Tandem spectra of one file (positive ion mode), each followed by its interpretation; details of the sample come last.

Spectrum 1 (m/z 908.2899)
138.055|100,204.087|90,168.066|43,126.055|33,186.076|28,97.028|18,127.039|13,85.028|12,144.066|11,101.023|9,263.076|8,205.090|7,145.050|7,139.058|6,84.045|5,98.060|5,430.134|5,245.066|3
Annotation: Fragments with one fitting formula: 144.066 C6H10NO3+, 101.023 C4H5O3+, 85.028 C4H5O2+, 84.045 C4H6NO+. No formula scored well. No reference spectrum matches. Retention 0.5 min.

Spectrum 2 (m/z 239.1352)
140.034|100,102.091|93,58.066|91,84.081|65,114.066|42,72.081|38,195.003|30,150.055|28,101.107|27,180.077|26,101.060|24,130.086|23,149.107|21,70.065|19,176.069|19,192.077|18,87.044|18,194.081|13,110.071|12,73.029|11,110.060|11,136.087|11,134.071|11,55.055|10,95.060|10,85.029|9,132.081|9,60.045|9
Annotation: Fragments with one fitting formula: 101.107 C5H13N2+, 87.044 C4H7O2+, 85.029 C4H5O2+, 84.081 C5H10N+, 73.029 C3H5O2+, 72.081 C4H10N+, 70.065 C4H8N+, 60.045 C2H6NO+, 58.066 C3H8N+, 55.055 C4H7+. Often a marker: 84.081 (lysine or pipecolate immonium), 70.065 (proline immonium); isomers are possible. No formula scored well. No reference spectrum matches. Retention 0.3 min.

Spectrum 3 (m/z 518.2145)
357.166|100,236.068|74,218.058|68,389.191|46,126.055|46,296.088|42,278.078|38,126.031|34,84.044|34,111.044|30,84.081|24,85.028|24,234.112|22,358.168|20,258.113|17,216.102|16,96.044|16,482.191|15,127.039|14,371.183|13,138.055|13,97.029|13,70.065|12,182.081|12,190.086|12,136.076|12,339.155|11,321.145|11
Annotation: Fragments with one fitting formula: 85.028 C4H5O2+, 84.081 C5H10N+, 84.044 C4H6NO+, 70.065 C4H8N+. Often a marker: 84.081 (lysine or pipecolate immonium), 84.044 (glutamate or glutamine fragment); isomers are possible. Formula candidates: C28H33NNaO7+ (score 0.17, explains 100%). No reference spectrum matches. Retention 0.4 min.

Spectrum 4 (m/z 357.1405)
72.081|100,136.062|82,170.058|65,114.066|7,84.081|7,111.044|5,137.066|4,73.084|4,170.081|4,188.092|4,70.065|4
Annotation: Fragments with one fitting formula: 84.081 C5H10N+, 72.081 C4H10N+. No formula scored well. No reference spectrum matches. Retention 0.3 min.

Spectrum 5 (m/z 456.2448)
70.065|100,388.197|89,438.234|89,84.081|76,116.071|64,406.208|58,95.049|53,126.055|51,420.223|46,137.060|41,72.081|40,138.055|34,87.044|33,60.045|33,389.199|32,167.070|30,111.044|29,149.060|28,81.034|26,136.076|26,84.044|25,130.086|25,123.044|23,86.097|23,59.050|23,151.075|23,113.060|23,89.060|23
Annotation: Neutral losses: H2O to 438.234, 2 H2O to 420.223. Formula candidates: C19H38NO11+ (score 0.79, explains 100%). Assuming C19H38NO11+: assigned ions: 438.234 C19H36NO10+, 420.223 C19H34NO9+, 406.208 C18H32NO9+, 388.197 C18H30NO8+, 167.070 C9H11O3+, 151.075 C9H11O2+, 149.060 C9H9O2+, 138.055 C7H8NO2+, 137.060 C8H9O2+, 136.076 C8H10NO+, 130.086 C6H12NO2+, 126.055 C6H8NO2+, 123.044 C7H7O2+, 116.071 C5H10NO2+, 113.060 C6H9O2+, 111.044 C6H7O2+, 95.049 C6H7O+, 89.060 C4H9O2+, 87.044 C4H7O2+, 86.097 C5H12N+, 84.081 C5H10N+, 84.044 C4H6NO+, 81.034 C5H5O+, 72.081 C4H10N+, 70.065 C4H8N+, 60.045 C2H6NO+, 59.050 C3H7O+. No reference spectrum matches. Retention 0.5 min.

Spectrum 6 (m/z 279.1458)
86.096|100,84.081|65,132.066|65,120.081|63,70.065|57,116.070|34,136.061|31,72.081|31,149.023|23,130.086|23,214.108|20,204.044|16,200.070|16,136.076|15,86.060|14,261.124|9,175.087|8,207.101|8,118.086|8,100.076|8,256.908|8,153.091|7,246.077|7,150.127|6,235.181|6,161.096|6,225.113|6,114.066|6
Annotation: Fragments with one fitting formula: 150.127 C10H16N+, 132.066 C5H10NO3+, 120.081 C8H10N+, 118.086 C5H12NO2+, 116.070 C5H10NO2+, 86.096 C5H12N+, 86.060 C4H8NO+, 84.081 C5H10N+, 72.081 C4H10N+, 70.065 C4H8N+. Often a marker: 120.081 (phenylalanine immonium), 86.096 (leucine or isoleucine immonium), 84.081 (lysine or pipecolate immonium); isomers are possible. No formula scored well. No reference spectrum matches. Retention 0.8 min.

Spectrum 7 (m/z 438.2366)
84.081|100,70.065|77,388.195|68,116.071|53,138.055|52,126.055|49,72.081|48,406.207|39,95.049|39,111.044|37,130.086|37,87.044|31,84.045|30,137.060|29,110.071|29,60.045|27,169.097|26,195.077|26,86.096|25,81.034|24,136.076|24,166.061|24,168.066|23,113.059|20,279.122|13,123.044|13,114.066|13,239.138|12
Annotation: Fragments with one fitting formula: 116.071 C5H10NO2+, 87.044 C4H7O2+, 86.096 C5H12N+, 84.081 C5H10N+, 84.045 C4H6NO+, 72.081 C4H10N+, 70.065 C4H8N+, 60.045 C2H6NO+. Often a marker: 86.096 (leucine or isoleucine immonium), 84.081 (lysine or pipecolate immonium), 84.045 (glutamate or glutamine fragment); isomers are possible. No formula scored well. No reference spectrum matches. Retention 0.5 min.

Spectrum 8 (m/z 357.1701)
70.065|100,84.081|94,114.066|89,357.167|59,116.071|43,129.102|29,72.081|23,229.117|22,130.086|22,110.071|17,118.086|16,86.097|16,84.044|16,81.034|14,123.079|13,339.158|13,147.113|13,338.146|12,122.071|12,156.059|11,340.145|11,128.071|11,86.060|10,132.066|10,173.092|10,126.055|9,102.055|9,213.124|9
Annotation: Neutral losses: NH3 to 340.145, H2O to 339.158. Fragments with one fitting formula: 132.066 C5H10NO3+, 118.086 C5H12NO2+, 116.071 C5H10NO2+, 102.055 C4H8NO2+, 86.097 C5H12N+, 86.060 C4H8NO+, 84.081 C5H10N+, 84.044 C4H6NO+, 72.081 C4H10N+, 70.065 C4H8N+. Often a marker: 86.097 (leucine or isoleucine immonium), 84.081 (lysine or pipecolate immonium), 84.044 (glutamate or glutamine fragment); isomers are possible. No formula scored well. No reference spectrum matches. Retention 0.5 min.

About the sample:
Organism or sample type: Mus musculus
Instrument: Q Exactive
Preparation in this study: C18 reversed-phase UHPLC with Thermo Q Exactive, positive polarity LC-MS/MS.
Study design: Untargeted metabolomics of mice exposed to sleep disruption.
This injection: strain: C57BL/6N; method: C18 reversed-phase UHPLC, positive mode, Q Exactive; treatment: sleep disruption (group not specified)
Title: ONR MouseStudy
Keywords: Sleep disruption
